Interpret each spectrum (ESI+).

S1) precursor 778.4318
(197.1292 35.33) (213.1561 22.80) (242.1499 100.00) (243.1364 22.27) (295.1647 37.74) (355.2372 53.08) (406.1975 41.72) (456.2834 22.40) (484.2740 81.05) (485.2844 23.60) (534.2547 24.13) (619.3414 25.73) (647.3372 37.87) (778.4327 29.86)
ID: Likely formula C37H59N7O11 ([M+H]+, ion C37H60N7O11+). Retention time: 250 s.
Annotated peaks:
- 778.4327 = C37H60N7O11+ (precursor)
- 647.3372 = C31H47N6O9+
- 355.2372 = C22H31N2O2+
- 242.1499 = C11H20N3O3+
- 197.1292 = C10H17N2O2+

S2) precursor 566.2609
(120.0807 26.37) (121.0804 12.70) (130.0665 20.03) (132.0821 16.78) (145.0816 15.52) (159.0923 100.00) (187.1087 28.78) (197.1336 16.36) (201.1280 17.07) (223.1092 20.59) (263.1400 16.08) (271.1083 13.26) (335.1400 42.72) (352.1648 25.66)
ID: Tentative composition C29H36N5O7+. Retention time: 258 s.
Chance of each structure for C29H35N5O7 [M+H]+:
- 0.19 CC(C)C(NC(=O)C(Cc1c[nH]c2ccccc12)NC(=O)C(N)Cc1ccccc1)C(=O)NC(CC(=O)O)C(=O)O
- 0.81 other
Annotated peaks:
- 352.1648 = C20H22N3O3+
- 335.1400 = C20H19N2O3+
- 271.1083 = C15H15N2O3+
- 263.1400 = C14H19N2O3+
- 223.1092 = C14H13N3+•
- 201.1280 = C14H17O+
- 187.1087 = C8H15N2O3+
- 159.0923 = C10H11N2+
- 120.0807 = C8H10N+

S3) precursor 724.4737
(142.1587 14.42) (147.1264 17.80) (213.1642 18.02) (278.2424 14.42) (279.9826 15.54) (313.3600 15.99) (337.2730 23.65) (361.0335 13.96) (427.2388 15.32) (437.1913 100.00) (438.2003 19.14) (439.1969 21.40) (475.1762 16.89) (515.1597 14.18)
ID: Small ions: 142.1587 C9H20N+. No formula scored well. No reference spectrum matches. Retention time: 360 s.

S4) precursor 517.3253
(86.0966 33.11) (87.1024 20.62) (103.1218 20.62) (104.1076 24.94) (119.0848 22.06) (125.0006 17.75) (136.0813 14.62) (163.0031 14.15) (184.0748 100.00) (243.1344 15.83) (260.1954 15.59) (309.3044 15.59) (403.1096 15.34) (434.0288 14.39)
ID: Small ions: 119.0848 C9H11+, 104.1076 C5H14NO+, 103.1218 C5H15N2+, 86.0966 C5H12N+. Possible markers: 104.1076 (choline). No formula scored well. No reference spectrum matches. Retention time: 369 s.

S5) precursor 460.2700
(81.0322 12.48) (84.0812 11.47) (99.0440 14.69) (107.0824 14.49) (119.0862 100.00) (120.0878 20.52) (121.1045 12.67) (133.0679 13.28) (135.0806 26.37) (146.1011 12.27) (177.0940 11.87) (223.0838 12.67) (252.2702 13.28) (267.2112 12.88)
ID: The ion is C26H38NO6+. A better scan would help confirm this. Retention time: 372 s.
Annotated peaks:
- 267.2112 = C20H27+
- 223.0838 = C11H13NO4+•
- 135.0806 = C9H11O+
- 119.0862 = C9H11+
- 99.0440 = C5H7O2+
- 84.0812 = C5H10N+

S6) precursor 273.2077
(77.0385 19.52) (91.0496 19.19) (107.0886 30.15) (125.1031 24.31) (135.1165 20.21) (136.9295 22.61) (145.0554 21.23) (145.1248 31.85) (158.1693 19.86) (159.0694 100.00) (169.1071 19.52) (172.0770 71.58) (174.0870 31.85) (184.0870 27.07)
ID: No formula scored well. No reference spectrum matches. Retention time: 375 s.

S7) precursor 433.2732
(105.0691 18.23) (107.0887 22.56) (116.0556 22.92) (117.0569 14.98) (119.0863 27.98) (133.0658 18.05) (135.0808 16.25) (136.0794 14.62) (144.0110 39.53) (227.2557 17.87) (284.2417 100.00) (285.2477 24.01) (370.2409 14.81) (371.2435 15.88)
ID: Small ions: 135.0808 C9H11O+, 119.0863 C9H11+, 105.0691 C8H9+. No formula scored well. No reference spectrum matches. Retention time: 391 s.

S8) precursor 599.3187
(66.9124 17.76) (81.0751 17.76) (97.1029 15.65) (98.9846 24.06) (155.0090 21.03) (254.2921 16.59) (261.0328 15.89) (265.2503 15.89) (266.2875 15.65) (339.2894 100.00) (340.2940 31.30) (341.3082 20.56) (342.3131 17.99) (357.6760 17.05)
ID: Tentative composition C27H52O12P+. A better scan would help confirm this. Retention time: 407 s.

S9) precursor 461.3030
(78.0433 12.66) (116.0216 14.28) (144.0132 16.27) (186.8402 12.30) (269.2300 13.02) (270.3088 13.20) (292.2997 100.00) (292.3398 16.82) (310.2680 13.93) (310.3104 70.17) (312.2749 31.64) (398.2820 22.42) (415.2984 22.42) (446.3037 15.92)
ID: Precursor loses CH2O2 to 415.2984. No formula scored well. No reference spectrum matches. Retention time: 422 s.

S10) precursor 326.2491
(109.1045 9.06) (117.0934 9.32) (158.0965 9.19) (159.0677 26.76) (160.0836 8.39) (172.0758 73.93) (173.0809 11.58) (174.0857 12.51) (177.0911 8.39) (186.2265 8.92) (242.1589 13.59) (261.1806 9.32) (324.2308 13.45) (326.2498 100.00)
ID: Tentative composition C22H32NO+. Retention time: 437 s.

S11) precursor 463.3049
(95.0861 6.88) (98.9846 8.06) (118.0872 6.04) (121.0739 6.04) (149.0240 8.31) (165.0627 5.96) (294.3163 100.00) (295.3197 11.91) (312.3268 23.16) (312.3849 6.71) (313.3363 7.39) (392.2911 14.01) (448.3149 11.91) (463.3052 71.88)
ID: Small ions: 118.0872 C5H12NO2+, 95.0861 C7H11+. No formula scored well. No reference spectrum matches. Retention time: 448 s.

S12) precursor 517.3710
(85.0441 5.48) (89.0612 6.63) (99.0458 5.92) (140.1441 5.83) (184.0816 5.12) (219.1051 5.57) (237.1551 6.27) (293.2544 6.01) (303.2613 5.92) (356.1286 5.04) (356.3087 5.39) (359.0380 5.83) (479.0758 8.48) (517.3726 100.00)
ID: Tentative composition C26H54NaO8+. Another ion of the same compound would help confirm this. Retention time: 455 s.

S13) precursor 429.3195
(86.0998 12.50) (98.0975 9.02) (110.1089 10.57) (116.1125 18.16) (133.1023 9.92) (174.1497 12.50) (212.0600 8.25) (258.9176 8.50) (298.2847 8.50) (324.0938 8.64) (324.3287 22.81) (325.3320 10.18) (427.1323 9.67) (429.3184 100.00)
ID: Small ions: 174.1497 C9H20NO2+. No formula scored well. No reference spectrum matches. Retention time: 460 s.

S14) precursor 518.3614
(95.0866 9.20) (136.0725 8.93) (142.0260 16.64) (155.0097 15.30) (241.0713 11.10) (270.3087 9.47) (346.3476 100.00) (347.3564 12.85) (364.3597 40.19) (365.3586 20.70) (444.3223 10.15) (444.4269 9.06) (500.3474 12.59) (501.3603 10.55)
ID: Probably LPE O-22:3, C27H52NO6P, as [M+H]+. Retention time: 478 s.
Annotated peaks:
- 500.3474 = C27H51NO5P+ loss of H2O
- 444.3223 = C24H47NO4P+ loss of C3H6O2
- 346.3476 = C24H44N+
- 155.0097 = C3H8O5P+
- 142.0260 = C2H9NO4P+

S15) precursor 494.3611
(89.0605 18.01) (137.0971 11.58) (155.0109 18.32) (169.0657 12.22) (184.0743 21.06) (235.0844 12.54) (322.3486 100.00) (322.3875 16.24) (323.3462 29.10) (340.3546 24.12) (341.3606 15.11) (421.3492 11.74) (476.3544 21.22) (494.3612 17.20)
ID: Tentative composition C25H53NO6P+. Retention time: 496 s.

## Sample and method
Study organism: Pseudomonas aeruginosa group
Instrument: maXis
Study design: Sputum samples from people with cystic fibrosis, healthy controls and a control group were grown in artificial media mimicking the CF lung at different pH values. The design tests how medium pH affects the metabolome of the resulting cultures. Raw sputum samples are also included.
Health: cystic fibrosis
Material: sputum (uncultured)
Title: WinCF pH Experiments
